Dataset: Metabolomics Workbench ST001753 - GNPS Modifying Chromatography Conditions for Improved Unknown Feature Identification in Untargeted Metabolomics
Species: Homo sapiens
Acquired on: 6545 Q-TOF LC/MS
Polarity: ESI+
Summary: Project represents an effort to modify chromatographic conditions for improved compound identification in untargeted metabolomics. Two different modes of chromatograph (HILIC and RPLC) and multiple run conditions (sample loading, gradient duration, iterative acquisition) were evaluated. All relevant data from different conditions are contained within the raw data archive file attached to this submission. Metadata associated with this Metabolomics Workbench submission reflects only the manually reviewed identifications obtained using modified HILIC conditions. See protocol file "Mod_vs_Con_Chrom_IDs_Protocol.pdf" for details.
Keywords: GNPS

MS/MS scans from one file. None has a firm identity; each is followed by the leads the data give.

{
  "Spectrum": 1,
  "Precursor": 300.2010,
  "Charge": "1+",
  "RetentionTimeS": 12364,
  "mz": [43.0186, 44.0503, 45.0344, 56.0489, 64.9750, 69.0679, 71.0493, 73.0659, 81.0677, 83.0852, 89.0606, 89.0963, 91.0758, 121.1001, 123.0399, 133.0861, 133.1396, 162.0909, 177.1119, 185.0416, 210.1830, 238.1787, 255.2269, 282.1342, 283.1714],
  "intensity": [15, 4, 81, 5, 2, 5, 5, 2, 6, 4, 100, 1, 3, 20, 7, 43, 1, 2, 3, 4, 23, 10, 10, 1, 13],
  "ann": ["C2H3O+", "", "C2H5O+", "", "", "", "C4H7O+", "", "", "C6H11+", "C4H9O2+", "", "", "C9H13+ (C3H17NO7 lost)", "", "C6H13O3+ (C6H17NO4 lost)", "", "", "", "", "", "", "", "", ""]
}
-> [M+NH4]+ of C12H26O7, probably Hexaethylene glycol, OCCOCCOCCOCCOCCOCCO.
Possible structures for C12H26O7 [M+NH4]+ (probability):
- Hexaethylene glycol, OCCOCCOCCOCCOCCOCCO, p=0.87
- not listed, p=0.13

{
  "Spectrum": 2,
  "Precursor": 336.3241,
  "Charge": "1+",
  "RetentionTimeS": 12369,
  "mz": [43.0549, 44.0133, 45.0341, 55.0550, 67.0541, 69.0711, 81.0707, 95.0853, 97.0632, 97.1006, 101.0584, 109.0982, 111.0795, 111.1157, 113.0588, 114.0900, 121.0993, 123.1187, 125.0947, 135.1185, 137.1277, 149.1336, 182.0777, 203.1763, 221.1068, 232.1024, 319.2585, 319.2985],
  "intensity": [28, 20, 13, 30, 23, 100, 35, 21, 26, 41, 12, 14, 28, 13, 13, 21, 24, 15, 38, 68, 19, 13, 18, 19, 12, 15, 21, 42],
  "ann": ["C3H7+", "CH2NO+", "C2H5O+", "C4H7+", "C5H7+", "C5H9+", "C6H9+", "C7H11+", "C6H9O+", "C7H13+", "", "", "C7H11O+", "C8H15+", "", "C6H12NO+", "", "", "C8H13O+", "", "", "C11H17+ (C11H25NO lost)", "", "", "", "", "", "C22H39O+ (NH3 lost)"]
}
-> Ion formula probably C22H42NO+.

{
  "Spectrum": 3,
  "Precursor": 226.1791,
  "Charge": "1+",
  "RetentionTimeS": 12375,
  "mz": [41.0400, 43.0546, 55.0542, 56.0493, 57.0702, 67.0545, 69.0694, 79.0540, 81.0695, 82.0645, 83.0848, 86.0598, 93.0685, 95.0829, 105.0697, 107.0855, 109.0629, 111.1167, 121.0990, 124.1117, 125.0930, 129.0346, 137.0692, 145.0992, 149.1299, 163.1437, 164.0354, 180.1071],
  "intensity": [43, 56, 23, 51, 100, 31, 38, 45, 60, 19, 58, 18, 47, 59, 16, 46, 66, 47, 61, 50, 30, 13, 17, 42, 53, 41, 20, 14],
  "ann": ["C3H5+ (C10H19NO2 lost)", "C3H7+ (C10H17NO2 lost)", "C4H7+ (C9H17NO2 lost)", "C3H6N+ (C10H18O2 lost)", "C4H9+ (C9H15NO2 lost)", "C5H7+ (C8H17NO2 lost)", "C5H9+ (C8H15NO2 lost)", "C6H7+ (C7H17NO2 lost)", "C6H9+ (C7H15NO2 lost)", "C5H8N+ (C8H16O2 lost)", "C6H11+ (C7H13NO2 lost)", "C4H8NO+ (C9H16O lost)", "C7H9+ (C6H15NO2 lost)", "", "C8H9+ (C5H15NO2 lost)", "C8H11+ (C5H13NO2 lost)", "", "C8H15+ (C5H9NO2 lost)", "", "C8H14N+ (C5H10O2 lost)", "", "", "", "", "", "", "", ""]
}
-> Ion formula probably C13H24NO2+.

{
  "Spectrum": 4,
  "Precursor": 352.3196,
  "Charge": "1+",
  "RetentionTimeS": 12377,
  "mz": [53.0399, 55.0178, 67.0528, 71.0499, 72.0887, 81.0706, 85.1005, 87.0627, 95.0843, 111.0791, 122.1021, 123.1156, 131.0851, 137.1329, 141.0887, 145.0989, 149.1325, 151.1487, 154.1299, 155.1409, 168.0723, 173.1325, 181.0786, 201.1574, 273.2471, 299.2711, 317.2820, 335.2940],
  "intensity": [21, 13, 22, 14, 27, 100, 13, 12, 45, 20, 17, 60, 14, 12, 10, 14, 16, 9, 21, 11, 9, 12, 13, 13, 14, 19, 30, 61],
  "ann": ["C4H5+", "C3H3O+", "C5H7+", "C4H7O+", "", "C6H9+", "C6H13+", "", "C7H11+", "C7H11O+", "", "C9H15+", "C10H11+", "C10H17+", "", "", "C11H17+", "C11H19+", "", "", "", "C13H17+ (C9H25NO2 lost)", "", "", "", "C22H35+ (2 H2O + NH3 lost)", "C22H37O+ (H2O + NH3 lost)", "C22H39O2+ (NH3 lost)"]
}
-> Ion formula probably C22H42NO2+.

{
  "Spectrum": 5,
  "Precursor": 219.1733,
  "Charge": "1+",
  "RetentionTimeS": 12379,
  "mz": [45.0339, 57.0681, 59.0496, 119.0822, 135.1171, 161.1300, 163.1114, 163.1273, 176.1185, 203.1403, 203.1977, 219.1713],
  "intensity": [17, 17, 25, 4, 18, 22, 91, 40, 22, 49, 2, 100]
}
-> Losses from the precursor: C4H8 to 163.1114. Fragments with one fitting formula: 135.1171 C10H15+, 59.0496 C3H7O+, 45.0339 C2H5O+. Formula: undetermined. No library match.

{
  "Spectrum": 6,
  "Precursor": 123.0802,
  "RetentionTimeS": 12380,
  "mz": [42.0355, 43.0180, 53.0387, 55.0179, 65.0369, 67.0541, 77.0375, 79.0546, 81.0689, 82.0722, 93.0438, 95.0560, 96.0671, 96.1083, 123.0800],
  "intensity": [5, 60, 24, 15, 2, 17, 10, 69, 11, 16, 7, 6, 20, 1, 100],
  "ann": ["", "C2H3O+ (C6H8 lost)", "C4H5+ (C4H6O lost)", "C3H3O+ (C5H8 lost)", "", "C5H7+ (C3H4O lost)", "C6H5+ (C2H6O lost)", "C6H7+ (C2H4O lost)", "C6H9+ (C2H2O lost)", "", "", "", "", "", "C8H11O+ precursor"]
}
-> Ion formula probably C8H11O+.

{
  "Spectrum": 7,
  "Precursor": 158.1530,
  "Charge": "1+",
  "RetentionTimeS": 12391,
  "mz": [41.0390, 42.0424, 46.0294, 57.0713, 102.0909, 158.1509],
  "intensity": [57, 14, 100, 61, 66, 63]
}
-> Losses from the precursor: C4H8 to 102.0909. Tentative formulas, best first: C9H20NO+ (score 0.57, explains 90%). Top candidate: [M+H]+ of C9H19NO. If C9H20NO+: assigned ions: 102.0909 C5H12NO+, 57.0713 C4H9+, 46.0294 CH4NO+, 41.0390 C3H5+. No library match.

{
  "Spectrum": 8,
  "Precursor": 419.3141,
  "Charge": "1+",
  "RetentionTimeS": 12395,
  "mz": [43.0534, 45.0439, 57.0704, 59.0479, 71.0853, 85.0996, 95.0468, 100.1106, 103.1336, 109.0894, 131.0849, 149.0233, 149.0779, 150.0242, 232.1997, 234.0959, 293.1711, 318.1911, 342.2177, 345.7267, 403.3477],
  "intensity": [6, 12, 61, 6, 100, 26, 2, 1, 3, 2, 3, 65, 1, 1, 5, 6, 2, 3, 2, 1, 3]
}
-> Fragments with one fitting formula: 85.0996 C6H13+, 71.0853 C5H11+, 59.0479 C3H7O+, 57.0704 C4H9+, 43.0534 C3H7+. Formula: undetermined. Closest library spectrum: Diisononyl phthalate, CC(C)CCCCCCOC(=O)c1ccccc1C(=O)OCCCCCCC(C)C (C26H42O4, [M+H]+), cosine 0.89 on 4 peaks; too weak to name it.
